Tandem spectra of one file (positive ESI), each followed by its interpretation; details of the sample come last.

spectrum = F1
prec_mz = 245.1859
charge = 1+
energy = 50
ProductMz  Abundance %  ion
181.0977  4
120.0809  4  C8H10N+
112.1118  4
100.0756  5  C5H10NO+
86.0963  100  C5H12N+
84.0809  8  C5H10N+
70.0651  23  C4H8N+
69.0698  7  C5H9+
END
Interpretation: [M+H]+ of C12H24N2O3; a weak lead is H-Leu-Ile-OH, CCC(C)C(NC(=O)C(N)CC(C)C)C(=O)O or something close to it. Class: Carboxylic acids and derivatives. It comes off at 886 s.

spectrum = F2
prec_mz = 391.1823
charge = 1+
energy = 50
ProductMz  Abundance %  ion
186.1310  6
162.1854  5
129.1022  13  C6H13N2O+
121.1569  7
84.0807  100  C5H10N+
84.0443  6  C4H6NO+
70.0651  16  C4H8N+
END
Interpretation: [M+H]+ of C15H26N4O8; a weak lead is Lys-Glu-Asp, NCCCCC(N)C(=O)NC(CCC(=O)O)C(=O)NC(CC(=O)O)C(=O)O or something close to it. It comes off at 886 s.
Possible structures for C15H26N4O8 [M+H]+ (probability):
  Lys-Asp-Glu, NCCCCC(N)C(=O)NC(CC(=O)O)C(=O)NC(CCC(=O)O)C(=O)O, p=0.14
  Lys-Glu-Asp, NCCCCC(N)C(=O)NC(CCC(=O)O)C(=O)NC(CC(=O)O)C(=O)O, p=0.06
  not listed, p=0.80

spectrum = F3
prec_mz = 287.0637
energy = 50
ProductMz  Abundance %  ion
273.7125  7
261.3174  7
189.0870  12  C7H13N2O4+ (H3PO4 lost)
145.0613  35  C5H9N2O3+
120.0808  21
116.0341  57  C4H6NO3+
110.0710  52
84.0808  32  C5H10N+
83.0604  13  C4H7N2+
74.0599  100  C3H8NO+
73.0395  11  C2H5N2O+
70.0650  44  C4H8N+
70.0288  25  C3H4NO+
56.0495  22  C3H6N+
52.0462  8
END
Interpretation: Ion C7H16N2O8P+, likely [M+H]+ of C7H15N2O8P; structure open. Class: Carboxylic acids and derivatives. It comes off at 886 s.
Possible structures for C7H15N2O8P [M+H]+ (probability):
  CC(O)C(N)C(=O)NC(COP(=O)(O)O)C(=O)O (in silico), p=0.16
  CC(O)C(N)C(=O)OCC(N)C(=O)OP(=O)(O)O, p=0.03
  not listed, p=0.81

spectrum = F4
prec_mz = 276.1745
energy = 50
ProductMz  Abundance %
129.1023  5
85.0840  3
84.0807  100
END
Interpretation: [M+H]+ of C11H22N4O4; a weak lead is Lys-Gln, NCCCCC(N)C(=O)NC(CCC(N)=O)C(=O)O or something close to it. Class: Carboxylic acids and derivatives. The selected precursor is its M+1 isotope peak. The spectrum may be mixed. It comes off at 887 s.

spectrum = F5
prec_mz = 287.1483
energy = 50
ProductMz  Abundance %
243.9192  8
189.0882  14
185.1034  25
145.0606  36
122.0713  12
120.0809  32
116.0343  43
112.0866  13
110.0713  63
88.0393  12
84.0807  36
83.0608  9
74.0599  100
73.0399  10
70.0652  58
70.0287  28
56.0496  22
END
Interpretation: By mass alone: 122.0713 C6H8N3+, 120.0809 C8H10N+, 112.0866 C5H10N3+, 110.0713 C5H8N3+, 88.0393 C3H6NO2+, 84.0807 C5H10N+, 74.0599 C3H8NO+, 73.0399 C2H5N2O+, 70.0652 C4H8N+, 70.0287 C3H4NO+, 56.0496 C3H6N+. Often a marker: 120.0809 (phenylalanine immonium), 110.0713 (histidine immonium), 84.0807 (lysine or pipecolate immonium); isomers are possible. No formula scored well. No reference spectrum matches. The spectrum may be mixed. It comes off at 887 s.

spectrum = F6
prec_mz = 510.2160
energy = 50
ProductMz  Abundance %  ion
455.3477  38
253.1638  56  C11H25O6+
86.0963  86  C5H12N+
70.0651  100  C4H8N+
66.9826  33
END
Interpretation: Ion C18H36N7O6S2+, likely [M+H]+ of C18H35N7O6S2; structure open. This scan alone may not settle the call. It comes off at 887 s.
Possible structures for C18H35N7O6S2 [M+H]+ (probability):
  CC(C)CC(N)C(=O)NC(CCCNC(=N)N)C(=O)NC(CSSCC(N)C(=O)O)C(=O)O (in silico), p=0.11
  CCC(C)C(N)C(=O)NC(CCCNC(=N)N)C(=O)NC(CSSCC(N)C(=O)O)C(=O)O (in silico), p=0.06
  not listed, p=0.83

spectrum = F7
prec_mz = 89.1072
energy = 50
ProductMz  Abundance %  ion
72.0807  100  C4H10N+ (NH3 lost)
61.5258  10
51.7322  9
46.7426  9
44.0494  18  C2H6N+ (C2H7N lost)
42.0904  8
41.9018  7
END
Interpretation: [M+H]+ of C4H12N2; best candidate, uncertain: Putrescine, NCCCCN. Class: Organonitrogen compounds. It comes off at 887 s.
Possible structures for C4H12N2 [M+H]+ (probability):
  Putrescine, NCCCCN, p=0.66
  N-Ethylethylenediamine, CCNCCN, p=0.11
  not listed, p=0.23

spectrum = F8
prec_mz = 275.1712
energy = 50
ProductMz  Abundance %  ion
130.0496  5  C5H8NO3+
129.1022  9  C6H13N2O+
101.1072  3
84.0807  100  C5H10N+
84.0444  5  C4H6NO+
END
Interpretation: [M+H]+ of C11H22N4O4; a weak lead is Lys-Gln, NCCCCC(N)C(=O)NC(CCC(N)=O)C(=O)O or something close to it. Class: Carboxylic acids and derivatives. It comes off at 887 s.
Possible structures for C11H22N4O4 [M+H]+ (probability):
  Lys-Gln, NCCCCC(N)C(=O)NC(CCC(N)=O)C(=O)O, p=0.61
  not listed, p=0.39

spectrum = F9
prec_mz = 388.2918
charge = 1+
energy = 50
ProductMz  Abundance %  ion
260.1970  7  C12H26N3O3+
197.1646  6  C11H21N2O+
147.1129  11  C6H15N2O2+
130.0860  11  C6H12NO2+
129.1022  38  C6H13N2O+
86.0965  8  C5H12N+
84.0807  100  C5H10N+
END
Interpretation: Ion C18H38N5O4+, likely [M+H]+ of C18H37N5O4; structure open. It comes off at 887 s.
Possible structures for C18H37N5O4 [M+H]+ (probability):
  lysylleucyllysine, CC(C)CC(NC(=O)C(N)CCCCN)C(=O)NC(CCCCN)C(=O)O, p=0.13
  leucyllysyllysine, CC(C)CC(N)C(=O)NC(CCCCN)C(=O)NC(CCCCN)C(=O)O, p=0.04
  lysylisoleucyllysine, CCC(C)C(NC(=O)C(N)CCCCN)C(=O)NC(CCCCN)C(=O)O, p=0.04
  not listed, p=0.79

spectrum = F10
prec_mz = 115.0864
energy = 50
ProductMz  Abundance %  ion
115.0865  12  C5H11N2O+ (precursor)
97.0761  3
70.0650  100  C4H8N+ (CH3NO lost)
END
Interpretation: The ion is C5H11N2O+. It comes off at 888 s.
Possible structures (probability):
  3-aminopiperidin-2-one, NC1CCCNC1=O as [M+H]+, p=0.27
  Ornithine, NCCCC(N)C(=O)O as [M+H-H2O]+, p=0.27
  prolinamide, NC(=O)C1CCCN1 as [M+H]+, p=0.07
  not listed, p=0.39

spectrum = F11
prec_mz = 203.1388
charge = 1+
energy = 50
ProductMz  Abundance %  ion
198.6855  17
161.8237  16
91.4487  20
86.0965  100  C5H12N+
84.0806  28  C5H10N+
76.3802  15
70.1752  16
67.1697  16
52.1632  16
END
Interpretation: The ion is C9H19N2O3+. It comes off at 888 s.
Possible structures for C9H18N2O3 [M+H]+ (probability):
  Leu-ala, CC(C)CC(N)C(=O)NC(C)C(=O)O, p=0.16
  Ala-Leu, CC(C)CC(NC(=O)C(C)N)C(=O)O, p=0.06
  Ala-Ile, CCC(C)C(NC(=O)C(C)N)C(=O)O, p=0.05
  not listed, p=0.73

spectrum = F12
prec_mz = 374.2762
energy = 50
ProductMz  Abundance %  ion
246.1814  4
189.0875  4  C7H13N2O4+
183.1497  5  C10H19N2O+
147.1129  7  C6H15N2O2+
130.0863  11  C6H12NO2+
129.1021  42  C6H13N2O+
86.0602  4  C4H8NO+
84.0807  100  C5H10N+
72.0807  10  C4H10N+
70.0650  4
END
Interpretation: [M+H]+ of C17H35N5O4; a weak lead is lysylvalyllysine, CC(C)C(NC(=O)C(N)CCCCN)C(=O)NC(CCCCN)C(=O)O or something close to it. Class: Polypeptides. It comes off at 889 s.
Possible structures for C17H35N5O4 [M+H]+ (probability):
  lysylvalyllysine, CC(C)C(NC(=O)C(N)CCCCN)C(=O)NC(CCCCN)C(=O)O, p=0.38
  not listed, p=0.62

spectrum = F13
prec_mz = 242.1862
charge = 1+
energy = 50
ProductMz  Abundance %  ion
225.1604  35  C12H21N2O2+ (NH3 lost)
197.1653  12  C11H21N2O+ (CH3NO lost)
196.0607  100
151.0627  8
144.1551  5
141.1026  11  C7H13N2O+
130.1409  5
113.1073  11  C6H13N2+
112.0760  10  C6H10NO+
86.0965  20  C5H12N+
85.0396  11  C3H5N2O+
84.0807  32  C5H10N+
69.0699  9  C5H9+
END
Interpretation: Ion C12H24N3O2+, likely [M+H]+ of C12H23N3O2; structure open. It comes off at 889 s.
Possible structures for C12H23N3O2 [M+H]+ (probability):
  3-(4-aminobutyl)-6-(2-methylpropyl)piperazine-2,5-dione, CC(C)CC1NC(=O)C(CCCCN)NC1=O, p=0.34
  3-(4-aminobutyl)-6-[(2S)-butan-2-yl]piperazine-2,5-dione, CCC(C)C1NC(=O)C(CCCCN)NC1=O (in silico), p=0.05
  not listed, p=0.61

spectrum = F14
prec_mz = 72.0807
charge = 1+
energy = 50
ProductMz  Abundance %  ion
72.0807  100  C4H10N+ (precursor)
57.0572  6
55.0542  46  C4H7+ (NH3 lost)
END
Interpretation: The ion is C4H10N+. May be an in-source fragment. It comes off at 889 s.

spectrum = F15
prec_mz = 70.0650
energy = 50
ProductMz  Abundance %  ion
70.0650  100  C4H8N+ (precursor)
68.0494  1
43.0541  1  C3H7+ (HCN lost)
41.0386  1  C3H5+ (CH3N lost)
END
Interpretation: The ion is C4H8N+. May be an in-source fragment. It comes off at 889 s.

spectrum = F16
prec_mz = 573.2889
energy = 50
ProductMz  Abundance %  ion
573.2910  38  C25H37N10O6+ (precursor)
557.1937  10
457.2074  9
426.2228  14
362.1814  12  C17H24N5O4+
345.6977  9
334.1630  12  C16H22N4O4+•
195.0874  57  C8H11N4O2+
178.0608  22  C8H8N3O2+
177.0771  16  C8H9N4O+
167.0927  30  C7H11N4O+
131.0340  11  C5H7O4+
122.0712  55  C6H8N3+
110.0712  100  C5H8N3+
84.0803  14  C5H10N+
74.1008  10
70.0650  84  C4H8N+
END
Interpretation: Ion C25H37N10O6+, likely [M+H]+ of C25H36N10O6; structure open. It comes off at 890 s.
Possible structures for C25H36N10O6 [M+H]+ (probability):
  NCC(=O)NC(Cc1cnc[nH]1)C(=O)NC(CCCN=C(N)N)C(=O)NCC(=O)NC(Cc1ccccc1)C(=O)O, p=0.15
  N=C(N)NCCCC(NC(=O)CNC(=O)C(Cc1cnc[nH]1)NC(=O)CN)C(=O)NC(Cc1ccccc1)C(=O)O (in silico), p=0.04
  not listed, p=0.81

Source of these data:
Species: Escherichia coli
Mass spectrometer: Thermo Orbitrap Exploris 240
Material: culture supernatant
Strain: clinical isolate
Time: 4 h
Dose: 4x MIC
Data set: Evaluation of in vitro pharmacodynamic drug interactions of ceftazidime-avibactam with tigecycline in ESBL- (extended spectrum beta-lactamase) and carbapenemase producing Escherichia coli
